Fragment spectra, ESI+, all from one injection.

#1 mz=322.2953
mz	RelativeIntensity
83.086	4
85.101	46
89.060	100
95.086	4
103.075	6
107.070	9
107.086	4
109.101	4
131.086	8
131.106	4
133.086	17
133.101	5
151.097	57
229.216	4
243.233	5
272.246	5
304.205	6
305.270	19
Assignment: Tentatively 2-[2-(2-undecoxyethoxy)ethoxy]ethanol, CCCCCCCCCCCOCCOCCOCCO or a related isomer (C17H36O4, [M+NH4]+). Elutes at 647 s.
Peak assignments: 243.233 C15H31O2+ (C2H9NO2 lost) | 151.097 C6H15O4+ (C11H25N lost) | 133.101 C10H13+ (C7H27NO4 lost) | 131.106 C7H15O2+ (C10H25NO2 lost) | 109.101 C8H13+ | 107.070 C4H11O3+ | 103.075 C5H11O2+ | 85.101 C6H13+ | 83.086 C6H11+
Ranked candidates for C17H36O4 [M+NH4]+: 2-[2-(2-undecoxyethoxy)ethoxy]ethanol, CCCCCCCCCCCOCCOCCOCCO (66%) | 2-[2-[2-(9-methyldecoxy)ethoxy]ethoxy]ethanol, CC(C)CCCCCCCCOCCOCCOCCO (7%) | none of these (27%)

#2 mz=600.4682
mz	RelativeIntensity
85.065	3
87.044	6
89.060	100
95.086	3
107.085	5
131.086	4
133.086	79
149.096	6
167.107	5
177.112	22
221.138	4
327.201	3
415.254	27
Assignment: Likely Polidocanol, CCCCCCCCCCCCOCCOCCOCCOCCOCCOCCOCCOCCOCCO or a close isomer (C30H62O10, [M+NH4]+). Class: Organooxygen compounds. Elutes at 652 s.
Peak assignments: 415.254 C18H39O10+ (C12H27N lost) | 177.112 C8H17O4+ | 167.107 C10H15O2+ | 149.096 C10H13O+ | 133.086 C6H13O3+ | 131.086 C10H11+ | 107.085 C8H11+ | 89.060 C4H9O2+ | 87.044 C4H7O2+
Ranked candidates for C30H62O10 [M+NH4]+: Polidocanol, CCCCCCCCCCCCOCCOCCOCCOCCOCCOCCOCCOCCOCCO (84%) | none of these (16%)

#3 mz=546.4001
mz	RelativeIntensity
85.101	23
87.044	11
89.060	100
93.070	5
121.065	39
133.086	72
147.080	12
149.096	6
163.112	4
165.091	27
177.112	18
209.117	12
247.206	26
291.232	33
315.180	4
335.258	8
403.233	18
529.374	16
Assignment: Tentatively CCCCCCCCCc1ccc(OCCOCCOCCOCCOCCOCCOCCO)cc1 or a related isomer (C29H52O8, [M+NH4]+). Elutes at 645 s.
Peak assignments: 529.374 C29H53O8+ (NH3 lost) | 403.233 C20H35O8+ (C9H21N lost) | 291.232 C19H31O2+ | 247.206 C17H27O+ | 209.117 C12H17O3+ | 165.091 C10H13O2+ | 163.112 C11H15O+ | 149.096 C10H13O+ | 147.080 C10H11O+ | 121.065 C8H9O+ | 93.070 C7H9+ | 87.044 C4H7O2+ | 85.101 C6H13+
Ranked candidates for C29H52O8 [M+NH4]+: CCCCCCCCCc1ccc(OCCOCCOCCOCCOCCOCCOCCO)cc1 (22%) | CCCCCCC(C)(C)c1ccc(OCCOCCOCCOCCOCCOCCOCCO)cc1 (18%) | none of these (60%)

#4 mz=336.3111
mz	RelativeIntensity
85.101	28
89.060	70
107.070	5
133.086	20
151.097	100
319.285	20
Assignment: Likely Triethylene Glycol Monododecyl Ether, CCCCCCCCCCCCOCCOCCOCCO or a close isomer (C18H38O4, [M+NH4]+). Elutes at 644 s.
Peak assignments: 319.285 C18H39O4+ (NH3 lost) | 151.097 C6H15O4+ (C12H27N lost) | 107.070 C4H11O3+ | 85.101 C6H13+
Ranked candidates for C18H38O4 [M+NH4]+: Triethylene Glycol Monododecyl Ether, CCCCCCCCCCCCOCCOCCOCCO (72%) | 2-[2-[2-(10-methylundecoxy)ethoxy]ethoxy]ethanol, CC(C)CCCCCCCCCOCCOCCOCCO (6%) | 2-[2-[2-(3-methylundecoxy)ethoxy]ethoxy]ethanol, CCCCCCCCC(C)CCOCCOCCOCCO (5%) | 2-[2-[2-(9-methylundecoxy)ethoxy]ethoxy]ethanol, CCC(C)CCCCCCCCOCCOCCOCCO (4%) | 2-[2-[2-(5-methylundecoxy)ethoxy]ethoxy]ethanol, CCCCCCC(C)CCCCOCCOCCOCCO (3%) | none of these (10%)

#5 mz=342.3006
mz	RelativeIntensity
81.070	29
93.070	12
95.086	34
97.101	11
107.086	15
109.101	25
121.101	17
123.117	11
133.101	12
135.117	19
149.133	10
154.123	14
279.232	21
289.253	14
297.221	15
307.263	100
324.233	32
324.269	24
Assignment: C20H40NO3+; most likely C20H36O3 as [M+NH4]+. No structure assigned. Elutes at 635 s.
Peak assignments: 307.263 C20H35O2+ (H2O + NH3 lost) | 289.253 C20H33O+ (2 H2O + NH3 lost) | 279.232 C18H31O2+ (C2H9NO lost) | 154.123 C9H16NO+ (C11H24O2 lost) | 149.133 C11H17+ (C9H23NO3 lost) | 135.117 C10H15+ | 133.101 C10H13+ | 123.117 C9H15+ | 121.101 C9H13+ | 109.101 C8H13+ | 107.086 C8H11+ | 97.101 C7H13+ | 95.086 C7H11+ | 93.070 C7H9+ | 81.070 C6H9+

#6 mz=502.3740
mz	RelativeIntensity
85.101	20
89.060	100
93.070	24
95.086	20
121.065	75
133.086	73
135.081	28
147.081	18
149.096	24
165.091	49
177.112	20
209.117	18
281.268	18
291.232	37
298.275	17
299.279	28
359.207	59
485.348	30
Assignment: Tentatively CCCCCCCCCc1ccc(OCCOCCOCCOCCOCCOCCO)cc1 or a related isomer (C27H48O7, [M+NH4]+). Elutes at 651 s.
Peak assignments: 485.348 C27H49O7+ (NH3 lost) | 359.207 C18H31O7+ (C9H21N lost) | 298.275 C18H36NO2+ | 209.117 C12H17O3+ | 165.091 C10H13O2+ | 149.096 C10H13O+ | 147.081 C10H11O+ | 135.081 C9H11O+ | 121.065 C8H9O+ | 95.086 C7H11+ | 93.070 C7H9+ | 85.101 C6H13+

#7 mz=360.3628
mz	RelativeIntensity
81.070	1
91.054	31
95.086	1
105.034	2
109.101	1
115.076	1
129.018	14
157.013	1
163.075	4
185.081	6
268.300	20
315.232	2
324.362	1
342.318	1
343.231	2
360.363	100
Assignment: Likely Cetalkonium, CCCCCCCCCCCCCCCC[N+](C)(C)Cc1ccccc1 or a close isomer (C25H46N, [M]+). Class: Benzene and substituted derivatives. Elutes at 636 s.
Peak assignments: 360.363 C25H46N+ (precursor) | 268.300 C18H38N+ (C7H8 lost) | 109.101 C8H13+ | 95.086 C7H11+ | 91.054 C7H7+
Ranked candidates for C25H46N [M]+: Cetalkonium, CCCCCCCCCCCCCCCC[N+](C)(C)Cc1ccccc1 (90%) | none of these (10%)

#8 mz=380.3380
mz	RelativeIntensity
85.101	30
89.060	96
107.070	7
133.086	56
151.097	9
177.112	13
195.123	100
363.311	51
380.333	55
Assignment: Neutral losses: NH3 to 363.311. Small ions: 151.097 C6H15O4+, 133.086 C6H13O3+, 107.070 C4H11O3+, 89.060 C4H9O2+, 85.101 C6H13+. Commonly read as 133.086 (polyethylene glycol unit), 89.060 (polyethylene glycol unit), though other structures fit. Elutes at 643 s.

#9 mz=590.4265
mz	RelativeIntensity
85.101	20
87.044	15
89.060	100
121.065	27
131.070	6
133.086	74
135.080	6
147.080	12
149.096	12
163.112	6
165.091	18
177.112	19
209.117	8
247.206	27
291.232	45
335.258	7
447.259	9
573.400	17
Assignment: Tentatively CCCCCCCCCc1ccc(OCCOCCOCCOCCOCCOCCOCCOCCO)cc1 or a related isomer (C31H56O9, [M+NH4]+). Class: Phenol ethers. Elutes at 645 s.
Peak assignments: 573.400 C31H57O9+ (NH3 lost) | 447.259 C22H39O9+ (C9H21N lost) | 291.232 C19H31O2+ | 247.206 C17H27O+ | 209.117 C12H17O3+ | 165.091 C10H13O2+ | 163.112 C11H15O+ | 149.096 C10H13O+ | 147.080 C10H11O+ | 135.080 C9H11O+ | 131.070 C6H11O3+ | 121.065 C8H9O+ | 87.044 C4H7O2+ | 85.101 C6H13+
Ranked candidates for C31H56O9 [M+NH4]+: CCCCCCCCCc1ccc(OCCOCCOCCOCCOCCOCCOCCOCCO)cc1 (30%) | CCCCCCC(C)(C)c1ccc(OCCOCCOCCOCCOCCOCCOCCOCCO)cc1 (20%) | none of these (50%)

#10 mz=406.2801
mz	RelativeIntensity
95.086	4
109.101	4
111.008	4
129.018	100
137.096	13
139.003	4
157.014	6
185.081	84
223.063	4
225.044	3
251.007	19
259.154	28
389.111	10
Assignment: Tentatively CCCCCCOC(=O)C(O)(CC(=O)OCCCC)CC(=O)OCCCC or a related isomer (C20H36O7, [M+NH4]+). Elutes at 637 s.
Peak assignments: 259.154 C13H23O5+ (C7H17NO2 lost) | 185.081 C9H13O4+ | 157.014 C6H5O5+ | 137.096 C9H13O+ | 129.018 C5H5O4+
Ranked candidates for C20H36O7 [M+NH4]+: CCCCCCOC(=O)C(O)(CC(=O)OCCCC)CC(=O)OCCCC (25%) | CCCCCCOC(=O)CC(O)(CC(=O)OCCCC)C(=O)OCCCC (in silico) (10%) | none of these (65%)

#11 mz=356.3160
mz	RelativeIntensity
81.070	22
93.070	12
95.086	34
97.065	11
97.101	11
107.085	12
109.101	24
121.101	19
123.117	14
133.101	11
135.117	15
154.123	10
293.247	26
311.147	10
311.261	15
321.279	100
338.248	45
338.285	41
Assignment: C21H42NO3+; most likely C21H38O3 as [M+NH4]+. No structure assigned. Elutes at 647 s.
Peak assignments: 321.279 C21H37O2+ (H2O + NH3 lost) | 293.247 C19H33O2+ (C2H9NO lost) | 154.123 C9H16NO+ | 135.117 C10H15+ | 133.101 C10H13+ | 123.117 C9H15+ | 121.101 C9H13+ | 109.101 C8H13+ | 107.085 C8H11+ | 97.101 C7H13+ | 97.065 C6H9O+ | 95.086 C7H11+ | 93.070 C7H9+ | 81.070 C6H9+

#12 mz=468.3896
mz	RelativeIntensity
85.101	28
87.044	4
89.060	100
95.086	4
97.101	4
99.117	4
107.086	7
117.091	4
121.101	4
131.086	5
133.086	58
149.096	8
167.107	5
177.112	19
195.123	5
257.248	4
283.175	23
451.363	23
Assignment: C24H54NO7+; most likely C24H50O7 as [M+NH4]+. No structure assigned. Elutes at 648 s.
Peak assignments: 451.363 C24H51O7+ (NH3 lost) | 283.175 C12H27O7+ (C12H27N lost) | 195.123 C8H19O5+ | 167.107 C10H15O2+ | 149.096 C10H13O+ | 131.086 C10H11+ | 107.086 C8H11+ | 97.101 C7H13+ | 85.101 C6H13+
Ranked candidates for C24H50O7 [M+NH4]+: Hexaethylene glycol monododecyl ether, CCCCCCCCCCCCOCCOCCOCCOCCOCCOCCO (38%) | CCCCCCCCCCC(C)OCCOCCOCCOCCOCCOCCO (in silico) (5%) | none of these (57%)

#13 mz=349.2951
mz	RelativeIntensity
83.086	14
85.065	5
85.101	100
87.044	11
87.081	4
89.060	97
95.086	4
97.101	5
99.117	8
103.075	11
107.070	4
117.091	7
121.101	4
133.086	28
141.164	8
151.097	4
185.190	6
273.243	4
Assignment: C19H41O5+; most likely C19H40O5 as [M+H]+. No structure assigned. Elutes at 640 s.
Peak assignments: 185.190 C12H25O+ (C7H16O4 lost) | 141.164 C10H21+ | 117.091 C6H13O2+ | 107.070 C4H11O3+ | 103.075 C5H11O2+ | 99.117 C7H15+ | 97.101 C7H13+ | 95.086 C7H11+ | 87.044 C4H7O2+ | 85.101 C6H13+ | 85.065 C5H9O+ | 83.086 C6H11+
Ranked candidates for C19H40O5 [M+H]+: CCCCCCCCCCOCCOCCOCCOCC(C)O (in silico) (8%) | CCCCCCCCCCOCC(C)OCCOCCOCCO (in silico) (3%) | CCCCCCCCCCOCCOCCOCCOCCCO (in silico) (3%) | none of these (86%)

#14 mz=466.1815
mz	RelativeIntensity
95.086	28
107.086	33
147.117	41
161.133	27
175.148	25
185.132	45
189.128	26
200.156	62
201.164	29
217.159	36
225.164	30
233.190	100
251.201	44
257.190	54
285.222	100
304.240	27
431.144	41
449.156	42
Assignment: Neutral losses: NH3 to 449.156, H2O + NH3 to 431.144. Small ions: 161.133 C12H17+, 147.117 C11H15+, 107.086 C8H11+, 95.086 C7H11+. Elutes at 647 s.

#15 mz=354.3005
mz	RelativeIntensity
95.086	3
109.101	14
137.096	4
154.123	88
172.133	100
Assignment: Tentatively 2-[1-[(dodecanoylamino)methyl]cyclohexyl]acetic acid, CCCCCCCCCCCC(=O)NCC1(CC(=O)O)CCCCC1 or a related isomer (C21H39NO3, [M+H]+). Elutes at 642 s.
Peak assignments: 172.133 C9H18NO2+ (C12H22O lost) | 154.123 C9H16NO+ | 137.096 C9H13O+ | 109.101 C8H13+
Ranked candidates for C21H39NO3 [M+H]+: 2-[1-[(dodecanoylamino)methyl]cyclohexyl]acetic acid, CCCCCCCCCCCC(=O)NCC1(CC(=O)O)CCCCC1 (50%) | none of these (50%)

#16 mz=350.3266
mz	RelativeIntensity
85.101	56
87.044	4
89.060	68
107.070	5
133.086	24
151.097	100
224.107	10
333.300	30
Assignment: Tentatively 2-[2-(2-tridecoxyethoxy)ethoxy]ethanol, CCCCCCCCCCCCCOCCOCCOCCO or a related isomer (C19H40O4, [M+NH4]+). Elutes at 656 s.
Peak assignments: 333.300 C19H41O4+ (NH3 lost) | 151.097 C6H15O4+ (C13H29N lost) | 107.070 C4H11O3+ | 85.101 C6H13+
Ranked candidates for C19H40O4 [M+NH4]+: 2-[2-(2-tridecoxyethoxy)ethoxy]ethanol, CCCCCCCCCCCCCOCCOCCOCCO (57%) | none of these (43%)

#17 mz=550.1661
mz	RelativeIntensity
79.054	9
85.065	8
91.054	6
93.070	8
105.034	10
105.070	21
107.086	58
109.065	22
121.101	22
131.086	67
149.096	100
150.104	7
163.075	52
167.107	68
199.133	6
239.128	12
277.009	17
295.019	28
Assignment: Small ions: 167.107 C10H15O2+, 149.096 C10H13O+, 131.086 C10H11+, 121.101 C9H13+, 109.065 C7H9O+, 107.086 C8H11+, 105.070 C8H9+, 93.070 C7H9+, 91.054 C7H7+, 85.065 C5H9O+, 79.054 C6H7+. Elutes at 649 s.

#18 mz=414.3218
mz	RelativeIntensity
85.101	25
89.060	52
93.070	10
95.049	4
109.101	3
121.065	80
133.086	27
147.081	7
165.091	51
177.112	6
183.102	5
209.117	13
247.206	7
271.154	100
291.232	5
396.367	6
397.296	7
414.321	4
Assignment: C23H44NO5+; most likely C23H40O5 as [M+NH4]+. No structure assigned. Elutes at 646 s.
Peak assignments: 414.321 C23H44NO5+ (precursor) | 397.296 C23H41O5+ (NH3 lost) | 271.154 C14H23O5+ (C9H21N lost) | 209.117 C12H17O3+ | 183.102 C10H15O3+ | 165.091 C10H13O2+ | 147.081 C10H11O+ | 121.065 C8H9O+ | 95.049 C6H7O+ | 93.070 C7H9+ | 85.101 C6H13+
Ranked candidates for C23H40O5 [M+NH4]+: CCCCCCC(C)(C)c1ccc(OCCOCCOCCOCCO)cc1 (30%) | none of these (70%)

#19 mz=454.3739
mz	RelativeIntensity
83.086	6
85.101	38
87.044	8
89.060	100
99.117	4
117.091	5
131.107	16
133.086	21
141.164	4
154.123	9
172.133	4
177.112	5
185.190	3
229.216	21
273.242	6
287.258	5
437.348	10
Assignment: Tentatively CCCCCCCCCCCOCCOCCOCCOCCOCCOCCO or a related isomer (C23H48O7, [M+NH4]+). Elutes at 638 s.
Peak assignments: 437.348 C23H49O7+ (NH3 lost) | 229.216 C14H29O2+ | 177.112 C8H17O4+ | 154.123 C9H16NO+ | 133.086 C6H13O3+ | 131.107 C7H15O2+ | 117.091 C6H13O2+ | 89.060 C4H9O2+ | 87.044 C4H7O2+ | 85.101 C6H13+ | 83.086 C6H11+

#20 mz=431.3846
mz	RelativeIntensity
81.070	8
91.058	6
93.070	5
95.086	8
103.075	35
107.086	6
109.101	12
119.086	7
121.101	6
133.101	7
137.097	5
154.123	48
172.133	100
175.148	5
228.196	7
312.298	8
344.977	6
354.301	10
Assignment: Tentative composition C24H51N2O4+. Another ion of the same compound would help confirm this. Elutes at 643 s.
Peak assignments: 354.301 C21H40NO3+ (C3H11NO lost) | 228.196 C13H26NO2+ | 175.148 C13H19+ | 172.133 C9H18NO2+ | 154.123 C9H16NO+ | 137.097 C9H13O+ | 133.101 C10H13+ | 121.101 C9H13+ | 119.086 C9H11+ | 109.101 C8H13+ | 107.086 C8H11+ | 103.075 C5H11O2+ | 95.086 C7H11+ | 93.070 C7H9+ | 81.070 C6H9+

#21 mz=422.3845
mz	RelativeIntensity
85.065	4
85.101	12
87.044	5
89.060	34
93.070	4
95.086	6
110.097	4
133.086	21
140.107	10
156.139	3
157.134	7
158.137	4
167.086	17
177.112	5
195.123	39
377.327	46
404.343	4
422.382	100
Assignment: Neutral losses: C2H7N to 377.327. Small ions: 157.134 C8H17N2O+, 156.139 C9H18NO+, 140.107 C8H14NO+, 133.086 C6H13O3+, 110.097 C7H12N+, 95.086 C7H11+, 93.070 C7H9+, 89.060 C4H9O2+, 87.044 C4H7O2+, 85.101 C6H13+, 85.065 C5H9O+. Commonly read as 133.086 (polyethylene glycol unit), 89.060 (polyethylene glycol unit), though other structures fit. Elutes at 657 s.

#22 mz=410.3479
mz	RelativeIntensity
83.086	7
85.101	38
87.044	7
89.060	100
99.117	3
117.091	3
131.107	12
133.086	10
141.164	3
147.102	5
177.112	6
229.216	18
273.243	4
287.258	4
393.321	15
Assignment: Tentatively 2-[2-[2-[2-(2-undecoxyethoxy)ethoxy]ethoxy]ethoxy]ethanol, CCCCCCCCCCCOCCOCCOCCOCCOCCO or a related isomer (C21H44O6, [M+NH4]+). Elutes at 638 s.
Peak assignments: 393.321 C21H45O6+ (NH3 lost) | 147.102 C7H15O3+ | 131.107 C7H15O2+ | 87.044 C4H7O2+ | 85.101 C6H13+ | 83.086 C6H11+

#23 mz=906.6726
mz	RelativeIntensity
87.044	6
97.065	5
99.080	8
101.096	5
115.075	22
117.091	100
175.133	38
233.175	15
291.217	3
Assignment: [M+NH4]+ of C45H92O16, probably CC(O)COC(C)COC(C)COC(C)COC(C)COC(C)COC(C)COC(C)COC(C)COC(C)COC(C)COC(C)COC(C)COC(C)COC(C)CO. Elutes at 635 s.
Peak assignments: 233.175 C12H25O4+ | 175.133 C9H19O3+ | 117.091 C6H13O2+ | 115.075 C6H11O2+ | 101.096 C6H13O+ | 99.080 C6H11O+ | 97.065 C6H9O+ | 87.044 C4H7O2+
Ranked candidates for C45H92O16 [M+NH4]+: CC(O)COC(C)COC(C)COC(C)COC(C)COC(C)COC(C)COC(C)COC(C)COC(C)COC(C)COC(C)COC(C)COC(C)COC(C)CO (77%) | none of these (23%)

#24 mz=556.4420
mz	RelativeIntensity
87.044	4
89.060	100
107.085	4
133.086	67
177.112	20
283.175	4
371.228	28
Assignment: Likely Octaethylene glycol monododecyl ether, CCCCCCCCCCCCOCCOCCOCCOCCOCCOCCOCCOCCO or a close isomer (C28H58O9, [M+NH4]+). Class: Organooxygen compounds. Elutes at 653 s.
Peak assignments: 371.228 C16H35O9+ (C12H27N lost) | 283.175 C12H27O7+ | 177.112 C8H17O4+ | 133.086 C6H13O3+ | 89.060 C4H9O2+
Ranked candidates for C28H58O9 [M+NH4]+: Octaethylene glycol monododecyl ether, CCCCCCCCCCCCOCCOCCOCCOCCOCCOCCOCCOCCO (73%) | none of these (27%)

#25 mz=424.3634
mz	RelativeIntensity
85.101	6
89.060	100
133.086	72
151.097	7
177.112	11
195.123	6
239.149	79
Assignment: Likely Laureth-5, CCCCCCCCCCCCOCCOCCOCCOCCOCCO or a close isomer (C22H46O6, [M+NH4]+). Elutes at 655 s.
Peak assignments: 239.149 C10H23O6+ (C12H27N lost) | 195.123 C8H19O5+ | 151.097 C6H15O4+ | 85.101 C6H13+
Ranked candidates for C22H46O6 [M+NH4]+: Laureth-5, CCCCCCCCCCCCOCCOCCOCCOCCOCCO (80%) | none of these (20%)

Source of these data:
Source given for the study: environmental samples
MS platform: Q Exactive
Study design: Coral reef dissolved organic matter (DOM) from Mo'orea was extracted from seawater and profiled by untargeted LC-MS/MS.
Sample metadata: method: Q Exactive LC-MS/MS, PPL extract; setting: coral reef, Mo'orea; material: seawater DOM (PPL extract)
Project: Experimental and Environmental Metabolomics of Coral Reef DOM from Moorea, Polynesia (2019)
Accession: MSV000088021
